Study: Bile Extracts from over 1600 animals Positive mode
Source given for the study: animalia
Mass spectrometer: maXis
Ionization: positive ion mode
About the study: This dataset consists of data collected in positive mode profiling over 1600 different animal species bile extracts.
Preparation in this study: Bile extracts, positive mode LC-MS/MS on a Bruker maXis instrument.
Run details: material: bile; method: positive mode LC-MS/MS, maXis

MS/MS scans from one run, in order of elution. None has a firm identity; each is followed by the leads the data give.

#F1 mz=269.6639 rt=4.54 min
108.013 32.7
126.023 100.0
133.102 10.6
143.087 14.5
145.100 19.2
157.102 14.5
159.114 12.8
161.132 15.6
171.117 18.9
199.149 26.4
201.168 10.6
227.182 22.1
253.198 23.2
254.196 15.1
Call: No confident match or formula.

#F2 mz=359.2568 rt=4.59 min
145.102 36.6 C11H13+
147.119 21.9
171.117 62.2 C13H15+
185.135 23.3
187.153 26.3
199.147 34.9 C15H19+
213.130 27.7
213.166 35.4 C16H21+
231.138 22.1 C15H19O2+
239.178 23.2 C18H23+
254.205 26.0
281.230 24.7
341.251 100.0 C23H33O2+ (loss of H2O)
342.246 39.2
Call: Composition C23H35O3+; not identified further. Likely class: Steroids and steroid derivatives. Confidence 1.00.
Chance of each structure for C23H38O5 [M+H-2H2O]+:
0.30 Norcholic acid, CC(CC(=O)O)C1CCC2C3C(O)CC4CC(O)CCC4(C)C3CC(O)C12C
0.70 not listed

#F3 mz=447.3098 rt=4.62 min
145.103 34.5
147.118 32.6 C11H15+
157.099 25.9
159.122 26.7
173.131 23.9
199.150 34.7 C15H19+
211.154 35.4
213.167 33.0
227.181 34.3 C17H23+
251.182 23.5
253.197 100.0 C19H25+
254.202 37.9
321.258 34.9 C24H33+
429.302 61.6 C27H41O4+ (loss of H2O)
Call: C27H43O5+; most likely C27H46O7 as [M+H-2H2O]+. No structure assigned. Likely class: Steroids and steroid derivatives. Confidence 0.82.

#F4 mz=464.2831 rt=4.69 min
159.119 24.8
201.162 23.4 C15H21+
211.149 27.8 C16H19+
213.163 26.8 C16H21+
215.182 35.4
227.182 22.4
253.195 100.0 C19H25+
281.226 23.1 C21H29+
321.254 45.0
339.267 22.0 C24H35O+
377.285 24.2 C24H41OS+ (loss of C2HNO3)
394.312 30.0
395.293 32.8
412.319 41.5
Call: Likely Taurodeoxycholic acid, CC(CCC(=O)NCCS(=O)(=O)O)C1CCC2C3CCC4CC(O)CCC4(C)C3CC(O)C12C (C26H45NO6S, [M+H-2H2O]+). Likely class: Steroids and steroid derivatives. This scan alone may not settle the call. Confidence 0.75.
Chance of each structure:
0.75 Taurodeoxycholic acid, CC(CCC(=O)NCCS(=O)(=O)O)C1CCC2C3CCC4CC(O)CCC4(C)C3CC(O)C12C as [M+H-2H2O]+
0.04 CC(CCC(=O)NCCS(=O)(=O)O)C1CCC2C3CC=C4CC(O)CCC4(C)C3CCC12C as [M+H-H2O]+
0.03 CC(CCC(=O)NCCS(=O)(=O)O)C1CCC2C1C(C)CC1C2C(O)CC2CC(O)CCC21C as [M+H-2H2O]+
0.18 not listed

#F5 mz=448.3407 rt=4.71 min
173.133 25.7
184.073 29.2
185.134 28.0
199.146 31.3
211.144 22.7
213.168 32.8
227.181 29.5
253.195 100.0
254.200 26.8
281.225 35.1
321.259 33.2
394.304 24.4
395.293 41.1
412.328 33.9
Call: Tentative composition C27H46NO4+. Much of the strong signal is not assigned to this ion.

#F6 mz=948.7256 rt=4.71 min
156.105 6.7
253.198 11.4 C19H25+
394.311 36.2
395.304 11.3
412.319 100.0
413.324 27.4
430.329 97.4
431.334 25.5
448.342 47.4
449.342 12.8 C31H45O2+
466.350 94.7
467.355 30.0
488.333 42.2
931.700 7.2 C54H95N2O10+ (loss of NH3)
Call: Tentative composition C54H98N3O10+. This ion alone may not settle the call. Confidence 0.62.

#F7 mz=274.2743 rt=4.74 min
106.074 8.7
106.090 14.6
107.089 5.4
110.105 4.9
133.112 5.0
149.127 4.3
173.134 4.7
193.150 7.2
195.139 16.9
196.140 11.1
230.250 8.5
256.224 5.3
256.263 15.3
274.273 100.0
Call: Tentative composition C16H36NO2+.

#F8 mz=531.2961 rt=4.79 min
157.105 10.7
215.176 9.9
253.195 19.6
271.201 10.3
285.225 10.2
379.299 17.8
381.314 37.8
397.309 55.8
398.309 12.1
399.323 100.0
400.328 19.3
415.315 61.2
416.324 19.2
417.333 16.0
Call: Composition C27H47O8S+; not identified further. This scan alone may not settle the call. Much of the strong signal is not assigned to this ion.

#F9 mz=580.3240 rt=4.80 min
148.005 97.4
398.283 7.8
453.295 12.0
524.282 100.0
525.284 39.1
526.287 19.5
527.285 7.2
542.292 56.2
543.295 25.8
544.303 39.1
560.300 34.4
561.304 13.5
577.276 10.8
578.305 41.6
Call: Tentative composition C29H51NNaO7S+.

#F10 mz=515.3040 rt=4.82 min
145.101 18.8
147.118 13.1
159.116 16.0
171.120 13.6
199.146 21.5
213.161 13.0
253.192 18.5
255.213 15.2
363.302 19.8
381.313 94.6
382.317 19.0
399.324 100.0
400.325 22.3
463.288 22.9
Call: Composition C27H47O7S+; not identified further. Much of the strong signal is not assigned to this ion.

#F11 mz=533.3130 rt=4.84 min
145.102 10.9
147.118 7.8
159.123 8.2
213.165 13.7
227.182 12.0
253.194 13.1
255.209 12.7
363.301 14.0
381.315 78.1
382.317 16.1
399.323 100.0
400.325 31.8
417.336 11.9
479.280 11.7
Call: Composition C27H49O8S+; not identified further. This scan alone may not settle the call.

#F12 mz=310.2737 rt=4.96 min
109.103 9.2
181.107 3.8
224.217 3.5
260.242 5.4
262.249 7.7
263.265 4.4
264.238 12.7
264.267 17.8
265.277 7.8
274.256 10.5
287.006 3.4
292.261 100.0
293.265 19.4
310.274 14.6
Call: Composition C19H36NO2+; not identified further.

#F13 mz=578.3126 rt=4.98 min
148.006 100.0 C4H6NO3S+
204.032 14.0
391.298 13.9
409.306 93.5 C26H42NaO2+
410.308 25.0
435.286 13.5
453.298 27.6
526.299 16.5
542.290 31.2
544.304 32.1
545.300 13.2
560.302 43.4 C29H47NNaO6S+ (loss of H2O)
561.307 18.4
578.312 49.4 precursor
Call: C29H49NNaO7S+; most likely C29H49NO7S as [M+Na]+. No structure assigned. Likely class: Steroids and steroid derivatives. Confidence 0.76.
Chance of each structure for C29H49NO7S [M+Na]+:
0.07 CC(CCC(O)C(C)C(=O)NCCS(=O)(=O)O)C1CCC2C3C=CC4CC(O)CCC4(C)C3CC(O)C12C (in silico)
0.05 CC(C=CCC(C)C1CCC2C3C(O)CC4CC(O)CCC4(C)C3CC(O)C12C)C(=O)NCCS(=O)(=O)O (in silico)
0.03 CC(CCC(O)C(C)C(=O)NCCS(=O)(=O)O)C1CCC2C3C(O)C=C4CC(O)CCC4(C)C3CCC12C (in silico)
0.85 not listed

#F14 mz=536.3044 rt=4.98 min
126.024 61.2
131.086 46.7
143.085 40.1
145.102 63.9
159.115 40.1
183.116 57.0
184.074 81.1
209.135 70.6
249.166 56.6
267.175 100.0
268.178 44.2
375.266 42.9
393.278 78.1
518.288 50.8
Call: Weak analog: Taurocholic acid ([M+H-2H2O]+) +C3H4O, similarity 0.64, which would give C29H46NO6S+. Fragments with one fitting formula: 145.102 C11H13+, 131.086 C10H11+.

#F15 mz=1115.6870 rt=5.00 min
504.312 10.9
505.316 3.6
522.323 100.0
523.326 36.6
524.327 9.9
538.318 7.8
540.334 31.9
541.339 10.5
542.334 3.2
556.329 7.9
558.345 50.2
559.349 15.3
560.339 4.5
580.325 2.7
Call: Composition C58H103N2O14S2+; not identified further. This ion alone may not settle the call. Much of the strong signal is not assigned to this ion.

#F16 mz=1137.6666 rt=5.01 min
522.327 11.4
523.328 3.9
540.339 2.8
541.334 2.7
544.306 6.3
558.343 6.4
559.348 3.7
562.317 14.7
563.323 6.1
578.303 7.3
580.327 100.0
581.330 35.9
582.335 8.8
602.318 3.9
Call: Tentative composition C58H102N2NaO14S2+. Much of the strong signal is not assigned to this ion.

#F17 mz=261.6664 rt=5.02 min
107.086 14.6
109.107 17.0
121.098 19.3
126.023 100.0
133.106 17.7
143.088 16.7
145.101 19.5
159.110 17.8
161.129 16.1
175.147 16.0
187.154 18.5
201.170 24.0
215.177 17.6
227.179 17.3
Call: Unknown.

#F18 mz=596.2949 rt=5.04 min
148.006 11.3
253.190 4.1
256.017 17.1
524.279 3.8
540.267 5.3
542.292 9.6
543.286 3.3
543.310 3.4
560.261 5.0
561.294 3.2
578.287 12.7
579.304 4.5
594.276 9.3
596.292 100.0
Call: Tentative formulas, best first: C34H41F3N3OS+ (score 0.17, explains 87%). Precursor loses H2O to 578.287.

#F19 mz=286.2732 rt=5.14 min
121.110 4.5
123.112 6.2
183.123 4.7
197.202 4.6
208.207 4.5 C14H26N+ (loss of C3H10O2)
224.234 4.1
227.209 4.2
238.253 52.2 C16H32N+ (loss of CH4O2)
239.259 9.2
250.251 47.0 C17H32N+ (loss of 2 H2O)
251.258 5.4
268.263 100.0 C17H34NO+ (loss of H2O)
269.264 14.5
270.267 7.5
Call: Tentative composition C17H36NO2+. This ion alone may not settle the call. Confidence 0.83.

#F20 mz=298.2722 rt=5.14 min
95.088 12.9
105.071 20.6 C8H9+
131.091 14.9
145.101 100.0 C11H13+
146.102 12.9
169.095 19.3
171.123 14.2
197.138 21.0
250.256 29.1 C17H32N+ (loss of CH4O2)
262.250 16.4
263.250 11.5
280.262 53.7 C18H34NO+ (loss of H2O)
281.264 16.3
284.175 18.3
Call: Tentative composition C18H36NO2+. Confidence 0.85.

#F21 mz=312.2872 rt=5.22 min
95.090 5.9
175.142 3.8
250.262 3.7
262.253 5.9 C18H32N+ (loss of CH6O2)
264.268 27.6 C18H34N+ (loss of CH4O2)
265.272 9.6
266.285 25.9 C18H36N+ (loss of CH2O2)
267.287 5.6
276.269 11.1 C19H34N+ (loss of 2 H2O)
294.191 4.5
294.279 100.0 C19H36NO+ (loss of H2O)
295.231 5.0
295.280 19.6
312.288 21.1 precursor
Call: Composition C19H38NO2+; not identified further. This scan alone may not settle the call. Confidence 0.96.

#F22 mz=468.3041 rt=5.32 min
135.120 15.4
149.089 24.1
184.075 99.5
199.147 19.2
211.063 18.9
211.143 18.6
213.165 24.6 C16H21+
215.181 22.1 C16H23+
233.155 16.0 C15H21O2+
253.193 46.5
254.194 16.2
285.170 15.7
395.294 100.0 C20H44O5P+ (loss of C2H3NO2)
396.303 35.9
Call: Tentative composition C22H47NO7P+. Likely class: Glycerophospholipids. This scan alone may not settle the call. Confidence 0.87.

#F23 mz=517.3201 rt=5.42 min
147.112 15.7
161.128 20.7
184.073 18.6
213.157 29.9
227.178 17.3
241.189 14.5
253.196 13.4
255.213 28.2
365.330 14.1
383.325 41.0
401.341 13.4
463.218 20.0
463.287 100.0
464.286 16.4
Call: Tentative composition C27H49O7S+.

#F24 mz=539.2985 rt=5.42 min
126.026 23.2
159.117 17.0 C12H15+
161.132 19.0 C12H17+
184.068 17.3
201.163 21.8
250.116 15.2
379.295 16.0
441.335 39.1 C27H46NaO3+ (loss of H2O4S)
457.299 19.9
457.332 20.0 C27H46NaO4+ (loss of H2O3S)
459.258 14.2
459.336 100.0 C25H47O7+ (loss of C2HNaS)
460.347 28.1
506.326 18.0
Call: Tentative composition C27H48NaO7S+. This scan alone may not settle the call. Confidence 0.87.

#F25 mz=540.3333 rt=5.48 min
126.023 59.1 C2H8NO3S+
201.164 23.5 C15H21+
215.184 23.0 C13H27S+
250.108 27.9 C13H16NO4+
253.195 30.4 C19H25+
271.201 25.0
379.301 54.8
381.314 42.0 C27H41O+
397.308 69.9 C27H41O2+
398.318 26.7
504.312 54.2 C29H46NO4S+ (loss of 2 H2O)
506.328 100.0
507.333 30.1
522.331 23.4
Call: Tentative composition C29H50NO6S+. Likely class: Steroids and steroid derivatives. Confidence 0.79.

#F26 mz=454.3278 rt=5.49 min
98.985 2.2
104.109 74.4
105.098 2.7
125.001 19.0 C2H6O4P+
166.066 2.1
173.026 2.0
184.074 100.0 C5H15NO4P+
185.078 4.7
311.255 8.1
454.327 22.1 precursor
Call: Likely the lipid LPC O-14:0 (C22H48NO6P, [M+H]+). Confidence 0.78.

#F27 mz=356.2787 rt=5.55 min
100.077 26.2 C5H10NO+
128.025 3.5
128.072 100.0 C6H10NO2+
129.074 15.8
141.032 4.8
142.087 24.0 C7H12NO2+
145.102 3.8
188.093 7.4 C8H14NO4+
215.180 4.1
310.272 40.9
311.276 7.4
311.304 5.3
338.302 4.1
356.276 11.6 precursor
Call: [M+H]+ of C20H37NO4; probably 1-(3-dodecoxy-3-oxopropyl)pyrrolidine-2-carboxylic acid, CCCCCCCCCCCCOC(=O)CCN1CCCC1C(=O)O or a near isomer. Likely class: Carboxylic acids and derivatives. Confidence 0.71.
Chance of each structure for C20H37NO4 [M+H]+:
0.71 1-(3-dodecoxy-3-oxopropyl)pyrrolidine-2-carboxylic acid, CCCCCCCCCCCCOC(=O)CCN1CCCC1C(=O)O
0.29 not listed

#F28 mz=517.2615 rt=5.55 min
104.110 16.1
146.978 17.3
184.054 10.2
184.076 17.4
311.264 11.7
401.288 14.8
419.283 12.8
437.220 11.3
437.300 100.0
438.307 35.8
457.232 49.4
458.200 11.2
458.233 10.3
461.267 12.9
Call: Precursor loses HPO3 to 437.300.

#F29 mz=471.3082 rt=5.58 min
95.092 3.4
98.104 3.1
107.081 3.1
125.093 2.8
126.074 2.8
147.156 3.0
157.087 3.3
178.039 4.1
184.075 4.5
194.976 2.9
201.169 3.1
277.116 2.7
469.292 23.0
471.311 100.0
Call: Tentative composition C27H44NaO5+. This scan alone may not settle the call.
